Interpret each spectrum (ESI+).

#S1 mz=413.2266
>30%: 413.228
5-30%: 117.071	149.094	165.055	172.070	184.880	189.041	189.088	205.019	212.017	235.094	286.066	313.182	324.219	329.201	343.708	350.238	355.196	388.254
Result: Small ions: 172.070 C6H10N3O3+, 117.071 C9H9+. Retention time: 349 s.

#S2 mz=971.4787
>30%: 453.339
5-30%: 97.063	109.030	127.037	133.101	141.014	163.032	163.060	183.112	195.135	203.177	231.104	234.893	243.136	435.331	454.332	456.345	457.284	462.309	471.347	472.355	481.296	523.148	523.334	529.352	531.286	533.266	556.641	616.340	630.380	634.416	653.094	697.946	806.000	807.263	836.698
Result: Tentative composition C48H75O20+. (p = 0.58). Retention time: 269 s.
Annotated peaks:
- 133.101 C10H13+
- 163.060 C6H11O5+
- 231.104 C14H15O3+
- 243.136 C16H19O2+
- 435.331 C23H47O7+
- 453.339 C30H45O3+
- 454.332 C26H46O6+•
- 471.347 C30H47O4+
- 472.355 C30H48O4+•
- 481.296 C30H41O5+

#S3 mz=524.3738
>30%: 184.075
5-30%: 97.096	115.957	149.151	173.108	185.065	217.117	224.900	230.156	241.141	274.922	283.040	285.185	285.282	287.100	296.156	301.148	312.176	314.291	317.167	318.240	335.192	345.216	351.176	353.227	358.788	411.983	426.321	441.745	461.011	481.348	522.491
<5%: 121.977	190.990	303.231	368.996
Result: Tentative composition C26H55NO7P+. A better scan would help confirm this. (p = 0.87). Retention time: 390 s.
Annotated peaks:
- 184.075 C12H10NO+
- 230.156 C15H20NO+

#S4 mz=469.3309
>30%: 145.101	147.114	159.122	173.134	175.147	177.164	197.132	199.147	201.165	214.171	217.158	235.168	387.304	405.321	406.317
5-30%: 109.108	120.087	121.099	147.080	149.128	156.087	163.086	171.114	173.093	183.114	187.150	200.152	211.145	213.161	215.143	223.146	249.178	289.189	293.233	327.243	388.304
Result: The ion is C30H45O4+. Some main peaks are unassigned, so the spectrum may be mixed. Retention time: 349 s.

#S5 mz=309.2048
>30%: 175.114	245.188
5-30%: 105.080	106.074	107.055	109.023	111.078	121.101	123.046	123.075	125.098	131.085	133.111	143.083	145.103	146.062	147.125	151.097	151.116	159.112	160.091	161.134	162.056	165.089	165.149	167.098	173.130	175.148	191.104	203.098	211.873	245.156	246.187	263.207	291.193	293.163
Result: Tentative composition C18H29O4+. A better scan would help confirm this. Some main peaks are unassigned, so the spectrum may be mixed. Retention time: 328 s.

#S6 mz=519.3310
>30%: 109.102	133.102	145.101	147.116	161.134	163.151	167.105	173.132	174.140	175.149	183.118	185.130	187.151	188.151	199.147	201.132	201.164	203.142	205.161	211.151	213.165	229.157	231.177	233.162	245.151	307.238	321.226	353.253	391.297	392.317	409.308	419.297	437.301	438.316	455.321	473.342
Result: Tentative composition C30H47O7+. Retention time: 289 s.

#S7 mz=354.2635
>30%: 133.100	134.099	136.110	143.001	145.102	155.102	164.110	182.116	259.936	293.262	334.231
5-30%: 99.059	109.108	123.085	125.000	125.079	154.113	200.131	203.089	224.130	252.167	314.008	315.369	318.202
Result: Tentative composition C20H36NO4+. Some main peaks are unassigned, so the spectrum may be mixed. Retention time: 415 s.

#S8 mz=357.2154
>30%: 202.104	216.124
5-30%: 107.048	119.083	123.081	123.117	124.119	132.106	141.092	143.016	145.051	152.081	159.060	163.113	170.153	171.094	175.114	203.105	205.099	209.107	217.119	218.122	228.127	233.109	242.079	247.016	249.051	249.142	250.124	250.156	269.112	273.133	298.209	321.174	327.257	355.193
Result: Small ions: 141.092 C8H13O2+, 123.117 C9H15+. Retention time: 205 s.

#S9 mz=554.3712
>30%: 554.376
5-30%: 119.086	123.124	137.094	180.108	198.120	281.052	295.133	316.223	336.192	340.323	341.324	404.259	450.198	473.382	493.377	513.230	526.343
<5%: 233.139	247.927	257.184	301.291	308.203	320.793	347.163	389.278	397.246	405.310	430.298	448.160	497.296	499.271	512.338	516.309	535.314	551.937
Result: Precursor loses C2H4 to 526.343. Small ions: 119.086 C9H11+. Retention time: 439 s.

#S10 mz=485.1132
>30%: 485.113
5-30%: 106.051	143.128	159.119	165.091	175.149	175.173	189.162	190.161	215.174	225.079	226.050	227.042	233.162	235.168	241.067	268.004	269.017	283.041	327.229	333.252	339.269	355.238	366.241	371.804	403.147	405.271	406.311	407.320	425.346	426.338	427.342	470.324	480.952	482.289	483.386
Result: Tentative composition C23H21F3N2NaO3S+. This ion alone may not settle the call. Retention time: 430 s.

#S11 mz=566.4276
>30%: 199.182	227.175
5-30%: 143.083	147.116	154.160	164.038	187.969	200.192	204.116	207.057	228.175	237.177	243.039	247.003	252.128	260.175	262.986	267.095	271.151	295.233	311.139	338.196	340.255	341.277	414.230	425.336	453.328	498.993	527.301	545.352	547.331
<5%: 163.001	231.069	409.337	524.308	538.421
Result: Tentative composition C30H56N5O5+. (p = 0.58). Retention time: 373 s.
Possible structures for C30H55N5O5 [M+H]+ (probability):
- CC(C)CC1NC(=O)C(CC(C)C)NC(=O)C(CC(C)C)NC(=O)C(CC(C)C)NC(=O)C(CC(C)C)NC1=O (0.20)
- Cyclo-(L-Ile-Leu-Leu-Leu-Leu), CCC(C)C1NC(=O)C(CC(C)C)NC(=O)C(CC(C)C)NC(=O)C(CC(C)C)NC(=O)C(CC(C)C)NC1=O (0.11)
- Clavatustide C, CCC(C)C1NC(=O)C(CC(C)C)NC(=O)C(CC(C)C)NC(=O)C(CC(C)C)NC(=O)C(C(C)CC)NC1=O (0.09)
- Viscumamide, CCC(C)C1NC(=O)C(CC(C)C)NC(=O)C(C(C)CC)NC(=O)C(CC(C)C)NC(=O)C(CC(C)C)NC1=O (0.07)
- something else (0.53)
Annotated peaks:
- 143.083 C6H11N2O2+
- 147.116 C11H15+
- 154.160 C10H20N+
- 199.182 C11H23N2O+
- 207.057 C13H7N2O+
- 227.175 C12H23N2O2+
- 228.175 C16H22N+
- 260.175 C15H22N3O+
- 295.233 C12H31N4O4+
- 311.139 C18H19N2O3+
- 338.196 C18H28NO5+
- 340.255 C13H34N5O5+
- 409.337 C19H45N4O5+
- 425.336 C24H45N2O4+

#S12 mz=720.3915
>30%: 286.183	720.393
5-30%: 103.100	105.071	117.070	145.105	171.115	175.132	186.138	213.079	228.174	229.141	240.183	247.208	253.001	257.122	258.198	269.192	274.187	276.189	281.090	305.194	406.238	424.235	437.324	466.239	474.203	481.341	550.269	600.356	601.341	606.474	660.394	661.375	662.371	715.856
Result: Small ions: 117.070 C9H9+, 105.071 C8H9+. Retention time: 425 s.

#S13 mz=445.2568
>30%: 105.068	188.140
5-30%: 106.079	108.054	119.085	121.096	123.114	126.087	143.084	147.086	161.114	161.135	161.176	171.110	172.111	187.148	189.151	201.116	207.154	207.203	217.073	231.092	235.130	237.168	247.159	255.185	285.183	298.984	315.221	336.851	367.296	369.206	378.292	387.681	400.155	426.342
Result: Small ions: 161.176 C7H21N4+, 121.096 C4H13N2O2+. Retention time: 303 s.

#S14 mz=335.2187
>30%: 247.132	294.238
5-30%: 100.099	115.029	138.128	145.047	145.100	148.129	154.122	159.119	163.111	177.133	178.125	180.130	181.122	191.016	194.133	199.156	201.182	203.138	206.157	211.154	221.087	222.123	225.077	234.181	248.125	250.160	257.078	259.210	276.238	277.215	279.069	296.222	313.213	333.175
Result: Tentative composition C18H32NaO4+. This spectrum alone may not be enough to confirm it. Some main peaks are unassigned, so the spectrum may be mixed. Retention time: 372 s.

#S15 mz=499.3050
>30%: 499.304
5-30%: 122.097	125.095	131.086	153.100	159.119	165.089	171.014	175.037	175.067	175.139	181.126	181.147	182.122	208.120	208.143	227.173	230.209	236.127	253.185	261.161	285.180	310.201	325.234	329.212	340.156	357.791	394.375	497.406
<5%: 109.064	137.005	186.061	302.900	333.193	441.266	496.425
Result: Small ions: 131.086 C10H11+, 122.097 C8H12N+. Retention time: 453 s.

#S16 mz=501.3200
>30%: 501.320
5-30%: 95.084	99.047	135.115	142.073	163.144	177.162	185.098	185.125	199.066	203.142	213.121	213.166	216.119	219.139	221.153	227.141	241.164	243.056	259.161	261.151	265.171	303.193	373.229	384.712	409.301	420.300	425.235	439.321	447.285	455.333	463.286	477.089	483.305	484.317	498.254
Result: Tentative composition C30H45O6+. A better scan would help confirm this. Retention time: 278 s.

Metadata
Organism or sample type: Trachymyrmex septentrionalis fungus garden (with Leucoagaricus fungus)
Instrument: maXis
Study design: Fungus gardens of the ant Trachymyrmex septentrionalis were collected from colonies at several sites and extracted with dichloromethane-methanol. The study is a survey of fungus garden chemistry by LC-MS/MS, with solvent blanks and standard mixes as controls.
Extract: dichloromethane-methanol 2:1
Material: fungus garden
Method: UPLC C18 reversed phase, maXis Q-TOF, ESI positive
Health: healthy
Setting: Florida (colony collection site)
Latitude and longitude as deposited: 30.46 N, 84.38 W
Study: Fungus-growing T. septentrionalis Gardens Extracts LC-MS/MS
Tags: Trachymyrmex septentrionalis
